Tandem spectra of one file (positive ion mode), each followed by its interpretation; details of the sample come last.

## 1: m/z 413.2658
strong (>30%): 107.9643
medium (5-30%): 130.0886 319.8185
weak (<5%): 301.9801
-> Ion formula probably C24H38NaO4+. This scan alone may not settle the call. Some main peaks are unassigned, so the spectrum may be mixed. RT 14.5 min.

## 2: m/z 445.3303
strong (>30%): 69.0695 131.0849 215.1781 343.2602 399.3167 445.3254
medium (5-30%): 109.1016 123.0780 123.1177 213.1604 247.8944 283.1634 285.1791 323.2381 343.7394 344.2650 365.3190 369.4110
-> Small ions: 131.0849 C10H11+, 69.0695 C5H9+. RT 14.4 min.

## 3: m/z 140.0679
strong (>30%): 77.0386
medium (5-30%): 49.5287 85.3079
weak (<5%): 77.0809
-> Ion formula probably C5H11NNaO2+. This scan alone may not settle the call. Some main peaks are unassigned, so the spectrum may be mixed. RT 14.4 min.

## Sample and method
Organism or sample type: Aspergillus section Flavi
Acquired on: Agilent Quadrupole Time-of-Flight LC/MS
This injection: time: 7 days; extract: isopropanol:ethyl acetate (1:3) with 1% formic acid; medium: Czapek yeast agar (CYA); material: agar culture plugs
Study: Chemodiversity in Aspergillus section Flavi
